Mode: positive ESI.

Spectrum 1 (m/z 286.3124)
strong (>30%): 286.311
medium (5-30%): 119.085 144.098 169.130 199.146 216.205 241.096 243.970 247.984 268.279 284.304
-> Best ion formula, uncertain: C18H40NO+. This scan alone may not settle the call. Retention 7.5 min.

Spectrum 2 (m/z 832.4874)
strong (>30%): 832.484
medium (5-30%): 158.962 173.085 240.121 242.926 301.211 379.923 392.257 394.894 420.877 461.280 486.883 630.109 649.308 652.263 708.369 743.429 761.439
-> Best ion formula, uncertain: C44H67N5NaO9+. Another ion of the same compound would help confirm this. Retention 7.7 min.

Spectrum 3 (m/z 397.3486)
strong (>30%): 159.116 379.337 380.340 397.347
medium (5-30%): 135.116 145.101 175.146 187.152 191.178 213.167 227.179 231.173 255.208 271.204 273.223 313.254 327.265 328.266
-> Best ion formula, uncertain: C28H45O+. (p = 0.60). Retention 8.5 min.
Fragment ions: 135.116 C10H15+ | 145.101 C11H13+ | 159.116 C12H15+ | 175.146 C13H19+ | 191.178 C14H23+ | 227.179 C17H23+ | 231.173 C16H23O+ | 255.208 C19H27+ | 271.204 C19H27O+ | 273.223 C19H29O+ | 313.254 C22H33O+ (C6H12 lost) | 327.265 C23H35O+ (C5H10 lost) | 379.337 C28H43+ (H2O lost) | 397.347 C28H45O+ (precursor)
Chance of each structure for C28H44O [M+H]+: 5% CC1=C(C=CC2=CCCC3(C)C2CCC3C(C)C=CC(C)C(C)C)CC(O)CC1 | 4% Ergosterol, CC(C)C(C)C=CC(C)C1CCC2C3=CC=C4CC(O)CCC4(C)C3CCC21C | 4% CC1=CCC(O)CC1=CC=C1CCCC2(C)C1CCC2C(C)C=CC(C)C(C)C | 4% C=C(C)C(C)CCC(C)C1CCC2C3=CC=C4CC(O)CCC4(C)C3CCC21C | 83% other

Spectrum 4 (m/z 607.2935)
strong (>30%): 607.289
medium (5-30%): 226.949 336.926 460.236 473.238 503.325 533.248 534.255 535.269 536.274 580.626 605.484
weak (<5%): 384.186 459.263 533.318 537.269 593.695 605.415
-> Best ion formula, uncertain: C36H39N4O5+. Another ion of the same compound would help confirm this. (p = 0.62). Retention 8.9 min.
Fragment ions: 460.236 C31H30N3O+ | 535.269 C33H35N4O3+ (C3H4O2 lost) | 536.274 C35H38NO4+ (CHN3O lost) | 607.289 C36H39N4O5+ (precursor)

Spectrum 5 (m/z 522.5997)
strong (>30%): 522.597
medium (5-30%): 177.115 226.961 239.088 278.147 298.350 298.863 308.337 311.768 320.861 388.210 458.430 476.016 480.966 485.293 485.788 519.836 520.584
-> Best ion formula, uncertain: C36H76N+. This scan alone may not settle the call. Retention 9.4 min.

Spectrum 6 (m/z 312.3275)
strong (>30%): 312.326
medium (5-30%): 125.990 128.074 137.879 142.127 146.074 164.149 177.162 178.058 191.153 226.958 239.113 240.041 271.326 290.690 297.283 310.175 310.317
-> Best ion formula, uncertain: C20H42NO+. This scan alone may not settle the call. Retention 9.4 min.

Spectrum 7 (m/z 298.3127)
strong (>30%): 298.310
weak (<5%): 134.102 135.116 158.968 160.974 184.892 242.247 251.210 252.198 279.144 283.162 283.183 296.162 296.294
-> Best ion formula, uncertain: C19H40NO+. This scan alone may not settle the call. Retention 9.7 min.

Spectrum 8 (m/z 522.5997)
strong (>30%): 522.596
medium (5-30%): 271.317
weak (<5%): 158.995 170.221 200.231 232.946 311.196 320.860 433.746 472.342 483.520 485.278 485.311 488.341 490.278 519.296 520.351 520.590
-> Best ion formula, uncertain: C36H76N+. This scan alone may not settle the call. Retention 9.9 min.

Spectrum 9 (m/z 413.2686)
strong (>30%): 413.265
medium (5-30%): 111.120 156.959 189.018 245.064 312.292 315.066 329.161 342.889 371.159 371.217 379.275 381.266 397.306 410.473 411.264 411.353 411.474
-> Best ion formula, uncertain: C24H38NaO4+. This scan alone may not settle the call. Retention 10.0 min.

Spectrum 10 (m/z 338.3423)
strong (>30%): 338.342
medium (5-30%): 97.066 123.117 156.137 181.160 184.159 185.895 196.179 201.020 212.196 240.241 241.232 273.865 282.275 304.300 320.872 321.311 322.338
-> Best ion formula, uncertain: C22H44NO+. Retention 10.0 min.

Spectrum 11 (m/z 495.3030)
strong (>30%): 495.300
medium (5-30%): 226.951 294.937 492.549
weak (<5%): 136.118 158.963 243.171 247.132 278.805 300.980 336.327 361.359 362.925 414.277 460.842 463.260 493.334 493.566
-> Composition C29H45NaO3P+; not identified further. Another ion of the same compound would help confirm this. Retention 10.0 min.

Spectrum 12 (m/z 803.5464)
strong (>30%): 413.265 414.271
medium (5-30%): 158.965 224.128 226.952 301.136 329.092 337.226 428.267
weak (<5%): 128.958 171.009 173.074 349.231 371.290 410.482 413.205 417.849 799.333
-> Best ion formula, uncertain: C48H76NaO8+. This scan alone may not settle the call. (p = 0.83). Retention 10.0 min.
Fragment ions: 337.226 C16H33O7+ | 349.231 C19H34NaO4+ | 413.205 C26H30NaO3+

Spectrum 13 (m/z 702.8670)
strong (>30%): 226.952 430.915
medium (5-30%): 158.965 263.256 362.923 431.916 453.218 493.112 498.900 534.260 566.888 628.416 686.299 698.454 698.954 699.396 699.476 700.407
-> Likely salt cluster ion: C10H6O16F6Na9+. This scan alone may not settle the call. (p = 0.89). Retention 10.1 min.

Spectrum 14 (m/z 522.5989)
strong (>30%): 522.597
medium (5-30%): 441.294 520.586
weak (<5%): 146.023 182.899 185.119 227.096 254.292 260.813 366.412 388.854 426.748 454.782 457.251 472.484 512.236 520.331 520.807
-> Best ion formula, uncertain: C36H76N+. This scan alone may not settle the call. Retention 10.4 min.

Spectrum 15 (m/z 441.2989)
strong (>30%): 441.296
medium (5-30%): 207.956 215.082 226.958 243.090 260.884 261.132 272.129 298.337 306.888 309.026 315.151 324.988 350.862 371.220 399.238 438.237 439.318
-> Best ion formula, uncertain: C26H42NaO4+. This scan alone may not settle the call. Retention 10.4 min.

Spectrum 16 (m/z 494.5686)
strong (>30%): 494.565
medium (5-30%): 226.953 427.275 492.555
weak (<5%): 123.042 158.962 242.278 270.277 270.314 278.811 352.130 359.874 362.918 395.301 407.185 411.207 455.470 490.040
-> Best ion formula, uncertain: C34H72N+. This scan alone may not settle the call. Retention 10.4 min.

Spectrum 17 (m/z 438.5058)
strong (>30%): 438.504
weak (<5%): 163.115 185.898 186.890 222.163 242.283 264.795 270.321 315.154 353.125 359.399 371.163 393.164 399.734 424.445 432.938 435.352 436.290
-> Best ion formula, uncertain: C30H64N+. This scan alone may not settle the call. Retention 10.8 min.

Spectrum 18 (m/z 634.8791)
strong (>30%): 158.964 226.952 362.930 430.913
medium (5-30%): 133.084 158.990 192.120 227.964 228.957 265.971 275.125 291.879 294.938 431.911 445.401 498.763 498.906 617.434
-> Likely inorganic or metal-containing ion. This scan alone may not settle the call. (p = 0.74). Retention 10.9 min.

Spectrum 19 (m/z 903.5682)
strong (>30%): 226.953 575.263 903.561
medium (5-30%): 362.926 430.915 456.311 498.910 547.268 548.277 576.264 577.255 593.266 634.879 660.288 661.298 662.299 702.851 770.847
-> Ion C55H75N4O7+, likely [M+H]+ of C55H74N4O7; structure open. Likely class: Tetrapyrroles and derivatives. This scan alone may not settle the call. (p = 0.75). Retention 10.9 min.
Fragment ions: 575.263 C35H35N4O4+ | 577.255 C37H37O6+ | 593.266 C36H37N2O6+ | 660.288 C41H42NO7+ | 903.561 C55H75N4O7+ (precursor)
Chance of each structure for C55H74N4O7 [M+H]+: 9% C=Cc1c(C)c2cc3nc(c4c5nc(cc6[nH]c(cc1[nH]2)c(C)c6CC)C(C)=C5C(=O)OC4(O)C(=O)OC)C(CCC(=O)OCC=C(C)CCCC(C)CCCC(C)CCCC(C)C)C3C | 3% CCC1=C(C)C2=NC1=CC1=C(C)C3=C(O)C(O)(C(=O)OC)C(=C4NC(=CC5=NC(=C2)C(C(C)=O)=C5C)C(C)C4CCC(=O)OCC=C(C)CCCC(C)CCCC(C)CCCC(C)C)C3=N1 | 88% other

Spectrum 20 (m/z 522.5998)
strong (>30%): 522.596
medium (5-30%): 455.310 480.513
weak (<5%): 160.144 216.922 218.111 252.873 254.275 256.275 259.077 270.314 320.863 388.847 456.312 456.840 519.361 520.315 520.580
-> Best ion formula, uncertain: C36H76N+. This scan alone may not settle the call. Retention 10.9 min.

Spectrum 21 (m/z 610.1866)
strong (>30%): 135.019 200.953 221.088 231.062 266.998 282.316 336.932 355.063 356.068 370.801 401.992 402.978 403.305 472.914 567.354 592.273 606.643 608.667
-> Likely siloxane background ion. This scan alone may not settle the call. (p = 0.92). Retention 11.1 min.

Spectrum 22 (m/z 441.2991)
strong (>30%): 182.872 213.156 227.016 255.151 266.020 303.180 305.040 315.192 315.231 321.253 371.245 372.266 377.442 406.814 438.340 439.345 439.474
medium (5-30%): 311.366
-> Best ion formula, uncertain: C26H42NaO4+. This scan alone may not settle the call. Retention 11.2 min.

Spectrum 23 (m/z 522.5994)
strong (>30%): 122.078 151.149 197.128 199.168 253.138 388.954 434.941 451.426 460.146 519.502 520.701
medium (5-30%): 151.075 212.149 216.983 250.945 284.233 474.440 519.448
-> Best ion formula, uncertain: C36H76N+. This scan alone may not settle the call. Retention 11.5 min.

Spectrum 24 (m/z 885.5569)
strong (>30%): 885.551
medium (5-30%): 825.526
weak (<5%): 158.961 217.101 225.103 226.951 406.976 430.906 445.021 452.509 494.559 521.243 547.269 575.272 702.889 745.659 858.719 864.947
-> Best ion formula, uncertain: C55H73N4O6+. Another ion of the same compound would help confirm this. Retention 11.6 min.

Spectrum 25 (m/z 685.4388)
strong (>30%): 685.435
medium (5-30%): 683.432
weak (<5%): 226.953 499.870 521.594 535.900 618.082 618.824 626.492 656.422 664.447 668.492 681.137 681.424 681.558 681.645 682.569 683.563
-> Composition C42H63NaO4P+; not identified further. Another ion of the same compound would help confirm this. Retention 11.6 min.

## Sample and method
Organism or sample type: Cyanobacteria
MS platform: maXis
Preparation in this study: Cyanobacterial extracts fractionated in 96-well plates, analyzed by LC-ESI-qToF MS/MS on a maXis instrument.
Run details: method: LC-ESI-qToF MS/MS, maXis
Title: Cyanobacteria
